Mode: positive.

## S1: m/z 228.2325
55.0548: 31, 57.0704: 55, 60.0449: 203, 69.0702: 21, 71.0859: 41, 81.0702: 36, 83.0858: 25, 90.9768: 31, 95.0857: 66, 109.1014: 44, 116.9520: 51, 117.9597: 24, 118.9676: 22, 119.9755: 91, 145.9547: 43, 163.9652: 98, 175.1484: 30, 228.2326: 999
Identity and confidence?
Ion formula probably C14H30NO+. This spectrum alone may not be enough to confirm it. RT = 368 s.
Candidates for C14H29NO [M+H]+, with the chance of each: 0.09 Tetradecanamide, CCCCCCCCCCCCCC(N)=O; 0.05 2-aminotetradec-3-en-1-ol, CCCCCCCCCCC=CC(N)CO; 0.86 something else

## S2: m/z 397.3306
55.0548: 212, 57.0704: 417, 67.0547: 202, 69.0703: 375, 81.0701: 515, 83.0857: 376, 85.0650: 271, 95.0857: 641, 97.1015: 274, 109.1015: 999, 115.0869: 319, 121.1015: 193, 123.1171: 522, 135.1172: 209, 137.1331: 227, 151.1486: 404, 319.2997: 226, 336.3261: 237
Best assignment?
C24H45O4+; most likely C24H44O4 as [M+H]+. No structure assigned. RT = 372 s

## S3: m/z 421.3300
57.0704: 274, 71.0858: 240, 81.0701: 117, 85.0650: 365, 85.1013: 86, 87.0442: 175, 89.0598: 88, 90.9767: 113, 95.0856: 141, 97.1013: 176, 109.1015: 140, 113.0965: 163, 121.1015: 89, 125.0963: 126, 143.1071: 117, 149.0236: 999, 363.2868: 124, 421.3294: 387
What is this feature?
By mass alone: 97.1013 C7H13+, 87.0442 C4H7O2+, 85.0650 C5H9O+, 71.0858 C5H11+, 57.0704 C4H9+. Candidate ion formulas, none certain: C24H46NaO4+, score 0.10. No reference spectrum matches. RT = 370 s

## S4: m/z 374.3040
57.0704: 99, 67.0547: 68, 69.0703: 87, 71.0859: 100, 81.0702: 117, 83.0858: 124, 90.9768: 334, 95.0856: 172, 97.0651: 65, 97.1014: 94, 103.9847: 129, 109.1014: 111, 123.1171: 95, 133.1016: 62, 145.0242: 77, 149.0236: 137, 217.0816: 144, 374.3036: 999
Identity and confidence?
By mass alone: 109.1014 C8H13+, 95.0856 C7H11+, 83.0858 C6H11+, 81.0702 C6H9+, 71.0859 C5H11+. No confident formula. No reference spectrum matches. RT = 384 s

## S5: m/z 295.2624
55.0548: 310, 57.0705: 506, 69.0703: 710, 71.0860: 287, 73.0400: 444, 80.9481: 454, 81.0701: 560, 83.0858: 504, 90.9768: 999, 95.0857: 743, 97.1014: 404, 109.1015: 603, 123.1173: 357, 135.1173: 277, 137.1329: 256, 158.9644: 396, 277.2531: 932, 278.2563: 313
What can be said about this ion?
Mass differences fit H2O to 277.2531. By mass alone: 109.1015 C8H13+, 95.0857 C7H11+, 81.0701 C6H9+, 69.0703 C5H9+, 57.0705 C4H9+. No confident formula. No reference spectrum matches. RT = 374 s

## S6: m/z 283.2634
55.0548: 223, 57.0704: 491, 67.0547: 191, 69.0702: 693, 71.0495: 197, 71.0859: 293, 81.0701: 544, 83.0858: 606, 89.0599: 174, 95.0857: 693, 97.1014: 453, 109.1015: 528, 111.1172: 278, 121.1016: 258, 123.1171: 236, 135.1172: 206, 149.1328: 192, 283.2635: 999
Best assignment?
C18H35O2+; most likely C18H34O2 as [M+H]+. No structure assigned. RT = 383 s

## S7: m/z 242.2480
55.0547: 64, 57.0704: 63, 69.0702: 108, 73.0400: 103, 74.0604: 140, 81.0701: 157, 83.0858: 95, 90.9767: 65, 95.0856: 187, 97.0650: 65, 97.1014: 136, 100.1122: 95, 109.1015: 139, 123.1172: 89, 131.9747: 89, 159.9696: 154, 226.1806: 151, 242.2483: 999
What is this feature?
Ion formula probably C15H32NO+. RT = 372 s

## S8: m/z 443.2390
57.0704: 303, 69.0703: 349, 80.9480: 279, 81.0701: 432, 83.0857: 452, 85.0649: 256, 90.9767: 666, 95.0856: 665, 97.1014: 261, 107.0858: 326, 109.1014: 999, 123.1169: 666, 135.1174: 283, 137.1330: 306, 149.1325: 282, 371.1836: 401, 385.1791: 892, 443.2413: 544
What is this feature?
C24H36NaO6+; most likely C24H36O6 as [M+Na]+. No structure assigned. This scan alone may not settle the call. RT = 376 s

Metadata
Acquired on: Q Exactive
Run type: blank
Project: U19 T1000 Serum Untargeted Metabolomics
